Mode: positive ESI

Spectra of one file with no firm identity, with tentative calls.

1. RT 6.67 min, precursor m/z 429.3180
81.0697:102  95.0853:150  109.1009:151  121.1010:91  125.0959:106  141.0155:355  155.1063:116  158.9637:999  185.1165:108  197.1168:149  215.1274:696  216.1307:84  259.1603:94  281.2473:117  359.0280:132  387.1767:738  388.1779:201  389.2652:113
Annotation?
By mass alone: 155.1063 C9H15O2+, 125.0959 C8H13O+, 121.1010 C9H13+, 109.1009 C8H13+, 95.0853 C7H11+, 81.0697 C6H9+. No formula scored well. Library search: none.

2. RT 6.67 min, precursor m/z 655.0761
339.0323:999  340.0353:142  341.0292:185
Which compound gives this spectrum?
Formula candidates: C31H19N4O11S+, score 0.10. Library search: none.

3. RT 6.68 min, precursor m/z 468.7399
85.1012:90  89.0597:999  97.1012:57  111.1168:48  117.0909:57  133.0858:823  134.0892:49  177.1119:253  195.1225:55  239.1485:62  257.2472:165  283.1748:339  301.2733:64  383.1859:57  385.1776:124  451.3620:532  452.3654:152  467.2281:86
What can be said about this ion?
By mass alone: 133.0858 C6H13O3+, 117.0909 C6H13O2+, 97.1012 C7H13+, 89.0597 C4H9O2+, 85.1012 C6H13+. Commonly read as 133.0858 (polyethylene glycol unit), 89.0597 (polyethylene glycol unit), though other structures fit. No formula scored well. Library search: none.

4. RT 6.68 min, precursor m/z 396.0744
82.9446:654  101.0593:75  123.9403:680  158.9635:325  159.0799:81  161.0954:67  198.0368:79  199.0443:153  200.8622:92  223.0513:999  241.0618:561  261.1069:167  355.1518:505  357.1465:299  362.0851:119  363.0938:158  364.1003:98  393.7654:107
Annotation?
By mass alone: 161.0954 C11H13O+, 159.0799 C11H11O+, 101.0593 C5H9O2+. No formula scored well. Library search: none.

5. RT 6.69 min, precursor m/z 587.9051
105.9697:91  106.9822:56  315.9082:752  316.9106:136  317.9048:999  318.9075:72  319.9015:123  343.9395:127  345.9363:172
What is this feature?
Likely inorganic or metal-containing ion.

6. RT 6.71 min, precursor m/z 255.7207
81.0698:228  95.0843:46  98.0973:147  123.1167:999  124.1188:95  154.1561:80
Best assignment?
No formula scored well. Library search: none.

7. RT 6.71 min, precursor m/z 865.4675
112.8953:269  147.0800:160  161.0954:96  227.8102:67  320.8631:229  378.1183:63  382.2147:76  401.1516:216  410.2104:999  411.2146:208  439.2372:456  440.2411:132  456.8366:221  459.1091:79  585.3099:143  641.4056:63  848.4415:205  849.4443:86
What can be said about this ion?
Losses from the precursor: NH3 to 848.4415. By mass alone: 161.0954 C11H13O+. No formula scored well. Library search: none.

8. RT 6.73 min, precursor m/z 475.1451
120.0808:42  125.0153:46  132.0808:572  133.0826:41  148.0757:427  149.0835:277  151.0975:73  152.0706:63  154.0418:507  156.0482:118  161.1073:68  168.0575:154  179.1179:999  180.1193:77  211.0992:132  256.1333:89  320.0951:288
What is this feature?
Tentative composition C24H28ClN2O4S+.
Assigned peaks: 320.0951 C16H18NO4S+; 256.1333 C16H18NO2+; 179.1179 C10H15N2O+; 168.0575 C9H11ClN+; 161.1073 C10H13N2+; 154.0418 C8H9ClN+; 152.0706 C8H10NO2+; 149.0835 C6H14ClN2+; 148.0757 C9H10NO+; 132.0808 C9H10N+; 125.0153 C7H6Cl+; 120.0808 C8H10N+
Candidates for C24H27ClN2O4S [M+H]+, with the chance of each: 10% CN(CCOc1ccccc1)Cc1ccccc1N(CCO)S(=O)(=O)c1ccc(Cl)cc1; 90% other

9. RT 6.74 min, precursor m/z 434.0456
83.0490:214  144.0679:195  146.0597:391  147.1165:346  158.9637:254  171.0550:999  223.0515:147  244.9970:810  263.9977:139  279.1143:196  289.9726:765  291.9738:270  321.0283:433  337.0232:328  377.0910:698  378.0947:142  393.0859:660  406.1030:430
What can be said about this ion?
Likely formula C23H13Cl2N3O2 ([M+H]+, ion C23H14Cl2N3O2+).

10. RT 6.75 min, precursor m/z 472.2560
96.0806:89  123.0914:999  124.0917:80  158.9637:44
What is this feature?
Tentative composition C25H30N9O+.
Assigned peaks: 123.0914 C7H11N2+; 96.0806 C6H10N+
Candidates for C25H29N9O [M+H]+, with the chance of each: 14% Cc1nc2ccccc2n1-c1nc(N2CCOCC2)c2nc(CN3CCC(C#N)CC3)n(C)c2n1; 86% other

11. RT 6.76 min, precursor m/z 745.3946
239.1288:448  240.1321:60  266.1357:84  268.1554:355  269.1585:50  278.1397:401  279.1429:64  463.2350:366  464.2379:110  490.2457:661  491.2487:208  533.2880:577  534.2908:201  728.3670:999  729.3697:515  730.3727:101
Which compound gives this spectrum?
Losses from the precursor: NH3 to 728.3670. No formula scored well. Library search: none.

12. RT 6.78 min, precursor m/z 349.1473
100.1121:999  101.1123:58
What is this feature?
Likely formula C19H22ClFN2O ([M+H]+, ion C19H23ClFN2O+). Likely class: Benzene and substituted derivatives.
Assigned peaks: 100.1121 C6H14N+
Candidates for C19H22ClFN2O [M+H]+, with the chance of each: 43% CCN(CC)CCNc1ccc(Cl)cc1C(=O)c1ccccc1F; 7% CN(C)CCCCNc1ccc(Cl)cc1C(=O)c1ccccc1F (in silico); 50% other

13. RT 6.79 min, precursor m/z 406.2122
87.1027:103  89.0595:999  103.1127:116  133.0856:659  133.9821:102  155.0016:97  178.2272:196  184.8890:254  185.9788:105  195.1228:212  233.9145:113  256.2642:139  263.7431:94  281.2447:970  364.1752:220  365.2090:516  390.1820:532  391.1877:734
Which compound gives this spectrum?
[M+H]+ of C24H27N3O3; a weak lead is trequinsin, COc1cc2c(cc1OC)-c1cc(=Nc3c(C)cc(C)cc3C)n(C)c(=O)n1CC2 or something close to it.

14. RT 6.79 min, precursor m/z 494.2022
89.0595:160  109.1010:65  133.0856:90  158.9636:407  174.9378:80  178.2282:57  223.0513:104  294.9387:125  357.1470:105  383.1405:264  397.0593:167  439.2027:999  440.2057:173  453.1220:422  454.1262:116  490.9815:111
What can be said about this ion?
By mass alone: 133.0856 C6H13O3+, 109.1010 C8H13+, 89.0595 C4H9O2+. Commonly read as 89.0595 (polyethylene glycol unit), though other structures fit. No formula scored well. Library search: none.

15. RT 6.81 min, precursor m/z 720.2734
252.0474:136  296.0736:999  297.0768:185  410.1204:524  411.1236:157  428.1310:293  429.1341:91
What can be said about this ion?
Tentative composition C41H42N3O7S+.
Assigned peaks: 428.1310 C26H22NO3S+; 410.1204 C26H20NO2S+; 296.0736 C17H14NO2S+; 252.0474 C15H10NOS+

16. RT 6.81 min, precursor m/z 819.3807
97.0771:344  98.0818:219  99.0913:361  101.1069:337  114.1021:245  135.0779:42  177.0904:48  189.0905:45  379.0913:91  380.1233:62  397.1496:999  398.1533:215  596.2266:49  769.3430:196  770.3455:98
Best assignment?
Tentative composition C43H55N4O12+. Likely class: Naphthofurans.
Assigned peaks: 769.3430 C42H49N4O10+ loss of CH6O2; 596.2266 C35H34NO8+; 380.1233 C20H18N3O5+; 379.0913 C20H15N2O6+; 189.0905 C12H13O2+; 177.0904 C11H13O2+; 114.1021 C5H12N3+; 101.1069 C5H13N2+; 99.0913 C5H11N2+

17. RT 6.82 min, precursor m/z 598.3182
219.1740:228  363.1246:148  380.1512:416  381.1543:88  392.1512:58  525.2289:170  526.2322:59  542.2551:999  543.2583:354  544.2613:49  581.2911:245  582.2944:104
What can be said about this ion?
Losses from the precursor: NH3 to 581.2911, C4H8 to 542.2551. No formula scored well. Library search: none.

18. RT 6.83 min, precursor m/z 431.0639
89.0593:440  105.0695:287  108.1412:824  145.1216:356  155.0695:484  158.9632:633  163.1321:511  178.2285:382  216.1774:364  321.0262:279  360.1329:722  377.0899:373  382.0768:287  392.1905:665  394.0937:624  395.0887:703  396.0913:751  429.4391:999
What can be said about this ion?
By mass alone: 105.0695 C8H9+, 89.0593 C4H9O2+. Commonly read as 89.0593 (polyethylene glycol unit), though other structures fit. No formula scored well. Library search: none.

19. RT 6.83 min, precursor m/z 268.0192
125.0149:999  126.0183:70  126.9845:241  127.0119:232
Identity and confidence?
Tentative composition C12H11ClNO2S+.
Assigned peaks: 126.9845 C5H3O2S+; 125.0149 C7H6Cl+

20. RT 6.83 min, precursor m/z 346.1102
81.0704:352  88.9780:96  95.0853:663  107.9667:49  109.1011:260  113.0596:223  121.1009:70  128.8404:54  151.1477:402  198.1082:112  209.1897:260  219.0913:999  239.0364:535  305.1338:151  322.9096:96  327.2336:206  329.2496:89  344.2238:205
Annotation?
By mass alone: 121.1009 C9H13+, 113.0596 C6H9O2+, 109.1011 C8H13+, 95.0853 C7H11+. No formula scored well. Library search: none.

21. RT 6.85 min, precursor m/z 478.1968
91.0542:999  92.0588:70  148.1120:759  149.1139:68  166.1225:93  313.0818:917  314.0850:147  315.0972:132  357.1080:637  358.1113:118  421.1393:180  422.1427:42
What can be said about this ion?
[M+H]+ of C26H27N3O6, probably COC(=O)c1c(C)nc(C)c(C(=O)OCCN(C)Cc2ccccc2)c1-c1cccc([N+](=O)[O-])c1. Likely class: Benzene and substituted derivatives.
Assigned peaks: 421.1393 C23H21N2O6+ loss of C3H7N; 357.1080 C18H17N2O6+; 315.0972 C16H15N2O5+; 313.0818 C16H13N2O5+; 166.1225 C10H16NO+; 148.1120 C10H14N+; 91.0542 C7H7+ benzyl/tropylium
Candidates for C26H27N3O6 [M+H]+, with the chance of each: 80% COC(=O)c1c(C)nc(C)c(C(=O)OCCN(C)Cc2ccccc2)c1-c1cccc([N+](=O)[O-])c1; 20% other

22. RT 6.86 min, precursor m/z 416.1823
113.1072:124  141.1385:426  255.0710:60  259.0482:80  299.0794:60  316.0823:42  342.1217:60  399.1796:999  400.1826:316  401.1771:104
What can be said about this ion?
Tentative composition C22H30N3OS2+. Likely class: Benzothiazines.
Assigned peaks: 399.1796 C22H29N3S2+•; 316.0823 C17H18NOS2+; 141.1385 C8H17N2+; 113.1072 C6H13N2+
Candidates for C22H29N3OS2 [M+H]+, with the chance of each: 4% CCSc1ccc2c(c1)N(CCCN1CCN(C)CC1)c1cc(O)ccc1S2 (in silico); 3% CN1CCN(CCCN2c3ccccc3Sc3ccc(SCCO)cc32)CC1 (in silico); 3% CCSc1ccc2c(c1)N(CCCN1CCN(C)CC1)c1c(O)cccc1S2 (in silico); 90% other

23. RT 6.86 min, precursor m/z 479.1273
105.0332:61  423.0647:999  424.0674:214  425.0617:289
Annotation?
[M+Na]+ of C23H25ClN4O2S, probably JQ1, Cc1sc2c(c1C)C(c1ccc(Cl)cc1)=NC(CC(=O)OC(C)(C)C)c1nnc(C)n1-2.
Assigned peaks: 423.0647 C19H17ClN4NaO2S+ loss of C4H8; 105.0332 C7H5O+
Candidates for C23H25ClN4O2S [M+Na]+, with the chance of each: 71% JQ1, Cc1sc2c(c1C)C(c1ccc(Cl)cc1)=NC(CC(=O)OC(C)(C)C)c1nnc(C)n1-2; 29% other

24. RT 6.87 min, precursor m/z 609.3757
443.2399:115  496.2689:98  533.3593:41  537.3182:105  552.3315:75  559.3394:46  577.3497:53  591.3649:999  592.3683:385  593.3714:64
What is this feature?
Likely formula C35H54O7 ([M+Na]+, ion C35H54NaO7+).
Assigned peaks: 591.3649 C35H52NaO6+ loss of H2O; 577.3497 C34H50NaO6+ loss of CH4O; 537.3182 C31H46NaO6+ loss of C4H8O; 533.3593 C33H50NaO4+ loss of C2H4O3; 443.2399 C24H36NaO6+

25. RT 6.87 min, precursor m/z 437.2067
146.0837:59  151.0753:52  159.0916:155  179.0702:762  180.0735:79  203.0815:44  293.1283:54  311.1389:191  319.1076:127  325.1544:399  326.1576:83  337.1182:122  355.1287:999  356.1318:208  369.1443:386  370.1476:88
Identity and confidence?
[M+H]+ of C25H28N2O5, probably COC(=O)c1ccc(Cc2cn(C)c3ccc(NC(=O)OC4CCCC4)cc23)c(OC)c1. Likely class: Benzene and substituted derivatives.
Assigned peaks: 369.1443 C20H21N2O5+ loss of C5H8; 355.1287 C19H19N2O5+ loss of C6H10; 337.1182 C19H17N2O4+; 325.1544 C19H21N2O3+; 319.1076 C19H15N2O3+; 311.1389 C18H19N2O3+; 293.1283 C18H17N2O2+; 203.0815 C11H11N2O2+; 179.0702 C10H11O3+; 159.0916 C10H11N2+; 151.0753 C9H11O2+
Candidates for C25H28N2O5 [M+H]+, with the chance of each: 81% COC(=O)c1ccc(Cc2cn(C)c3ccc(NC(=O)OC4CCCC4)cc23)c(OC)c1; 19% other
